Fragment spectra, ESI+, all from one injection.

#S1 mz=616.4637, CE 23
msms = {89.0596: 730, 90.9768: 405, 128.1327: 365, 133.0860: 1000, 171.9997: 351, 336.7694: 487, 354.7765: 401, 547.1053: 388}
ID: Best ion formula, uncertain: C30H66NO11+. A better scan would help confirm this. (p = 0.72). RT 263 s.
Peak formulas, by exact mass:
  171.9997: C6H4O6+•
  133.0860: C6H13O3+
  89.0596: C4H9O2+
Candidates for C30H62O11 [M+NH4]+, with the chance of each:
  CCCCCCCCCCOCCOCCOCCOCCOCCOCCOCCOCCOCCOCCO 0.14
  something else 0.86

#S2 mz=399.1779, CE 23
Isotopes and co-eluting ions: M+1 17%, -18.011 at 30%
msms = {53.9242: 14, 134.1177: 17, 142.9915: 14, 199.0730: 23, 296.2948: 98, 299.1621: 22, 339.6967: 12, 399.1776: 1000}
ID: Best ion formula, uncertain: C21H28NaO6+. A better scan would help confirm this. RT 262 s.

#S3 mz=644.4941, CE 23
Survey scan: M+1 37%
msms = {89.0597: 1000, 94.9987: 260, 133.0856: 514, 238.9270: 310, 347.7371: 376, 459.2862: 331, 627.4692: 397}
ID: Ion C32H70NO11+, likely [M+NH4]+ of C32H66O11; structure open. (p = 0.74). RT 259 s.
Peak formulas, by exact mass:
  627.4692: C32H67O11+ (loss of NH3)
  133.0856: C6H13O3+
  89.0597: C4H9O2+
Candidates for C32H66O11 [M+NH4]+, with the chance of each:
  CCCCCCCCCCCCOCCOCCOCCOCCOCCOCCOCCOCCOCCOCCO 0.46
  something else 0.54

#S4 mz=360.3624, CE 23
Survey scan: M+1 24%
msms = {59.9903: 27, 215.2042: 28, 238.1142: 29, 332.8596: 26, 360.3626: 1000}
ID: Best ion formula, uncertain: C25H46N+. RT 259 s.

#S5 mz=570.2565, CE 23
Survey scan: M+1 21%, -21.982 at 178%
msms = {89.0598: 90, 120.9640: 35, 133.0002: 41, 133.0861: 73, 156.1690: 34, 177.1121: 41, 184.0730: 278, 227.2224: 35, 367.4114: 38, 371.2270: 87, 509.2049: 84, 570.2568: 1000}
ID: No formula scored well. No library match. RT 260 s.

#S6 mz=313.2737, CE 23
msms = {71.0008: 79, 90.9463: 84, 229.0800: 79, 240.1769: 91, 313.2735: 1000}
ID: Best ion formula, uncertain: C19H37O3+. A better scan would help confirm this. RT 263 s.

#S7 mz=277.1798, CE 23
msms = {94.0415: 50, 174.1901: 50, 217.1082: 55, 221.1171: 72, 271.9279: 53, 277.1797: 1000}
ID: Best ion formula, uncertain: C17H25O3+. RT 259 s.

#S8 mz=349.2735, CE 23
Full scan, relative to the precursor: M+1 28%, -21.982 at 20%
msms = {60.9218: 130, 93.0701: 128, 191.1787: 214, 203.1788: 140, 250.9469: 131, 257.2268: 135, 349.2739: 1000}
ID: Best ion formula, uncertain: C22H37O3+. (p = 0.73). RT 259 s.
Peak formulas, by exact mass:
  349.2739: C22H37O3+ (precursor)
  257.2268: C19H29+ (loss of C3H8O3)
  203.1788: C15H23+ (loss of C7H14O3)
  191.1787: C14H23+ (loss of C8H14O3)
  93.0701: C7H9+
Candidates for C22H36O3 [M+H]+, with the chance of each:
  CCOC(=O)C1CCC2(C)C(CCC3C4CCC(O)C4(C)CCC32)C1 0.18
  C=CC1(C)CCC2C(C)(CCC3C(C)(C)C(OC(C)=O)CCC23C)O1 0.05
  CCOC(=O)C1(C)CCCC2(C)C3CCC4(C)CC3(CCC12)CC4O 0.04
  something else 0.73

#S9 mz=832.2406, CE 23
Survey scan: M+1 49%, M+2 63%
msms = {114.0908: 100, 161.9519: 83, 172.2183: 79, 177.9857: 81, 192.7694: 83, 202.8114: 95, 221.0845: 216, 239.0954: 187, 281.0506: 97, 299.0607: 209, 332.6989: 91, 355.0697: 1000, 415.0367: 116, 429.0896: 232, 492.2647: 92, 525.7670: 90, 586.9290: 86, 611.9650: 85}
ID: Likely siloxane background ion. (p = 0.95). RT 258 s.

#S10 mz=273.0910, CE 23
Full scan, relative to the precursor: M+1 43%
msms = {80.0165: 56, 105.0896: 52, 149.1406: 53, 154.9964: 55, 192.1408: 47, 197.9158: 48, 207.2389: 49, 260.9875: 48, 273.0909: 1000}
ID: Best ion formula, uncertain: C19H13O2+. A better scan would help confirm this. RT 261 s.

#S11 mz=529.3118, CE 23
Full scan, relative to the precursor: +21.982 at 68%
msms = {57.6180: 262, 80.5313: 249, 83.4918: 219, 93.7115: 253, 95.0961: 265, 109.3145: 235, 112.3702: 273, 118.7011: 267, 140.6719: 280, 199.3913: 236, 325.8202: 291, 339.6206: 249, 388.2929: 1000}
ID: Best ion formula, uncertain: C27H47NO7P+. What was isolated is the M+1 isotope of that ion. RT 261 s.

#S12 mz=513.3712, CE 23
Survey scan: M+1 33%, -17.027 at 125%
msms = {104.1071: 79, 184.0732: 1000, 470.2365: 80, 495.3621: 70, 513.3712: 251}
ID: Candidate ion formulas, none certain: C28H53N2O4S+ 0.09. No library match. RT 260 s.

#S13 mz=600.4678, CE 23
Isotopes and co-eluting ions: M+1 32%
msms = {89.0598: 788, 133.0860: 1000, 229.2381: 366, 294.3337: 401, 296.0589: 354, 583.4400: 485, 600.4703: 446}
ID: [M+NH4]+ of C30H62O10; a weak lead is Polidocanol, CCCCCCCCCCCCOCCOCCOCCOCCOCCOCCOCCOCCOCCO or something close to it. Likely class: Organooxygen compounds. (p = 0.69). RT 262 s.
Peak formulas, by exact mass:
  600.4703: C30H66NO10+ (precursor)
  583.4400: C30H63O10+ (loss of NH3)
  133.0860: C6H13O3+
  89.0598: C4H9O2+
Candidates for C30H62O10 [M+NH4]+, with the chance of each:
  Polidocanol, CCCCCCCCCCCCOCCOCCOCCOCCOCCOCCOCCOCCOCCO 0.69
  something else 0.31

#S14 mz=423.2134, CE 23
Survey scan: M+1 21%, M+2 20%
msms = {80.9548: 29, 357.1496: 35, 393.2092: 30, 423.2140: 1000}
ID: Best ion formula, uncertain: C24H32NaO5+. Another ion of the same compound would help confirm this. RT 262 s.

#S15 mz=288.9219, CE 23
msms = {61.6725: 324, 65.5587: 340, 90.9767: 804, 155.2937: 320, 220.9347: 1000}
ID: Likely inorganic or metal-containing ion. A better scan would help confirm this. (p = 0.78). RT 259 s.

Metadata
Sample origin: Homo sapiens
Acquired on: Thermo Orbitrap Exploris 240
Time: 72 hours post infection
Treatment: mock infection
Strain: HFF-hTERT fibroblasts
Material: cultured fibroblast cells
Sample metadata: sample source: Primary human fibroblast cells (HFF); chromatography: Reversed phase; Phenomenex Kinetex C18 (100 x 2.1mm,2.6um)
Project: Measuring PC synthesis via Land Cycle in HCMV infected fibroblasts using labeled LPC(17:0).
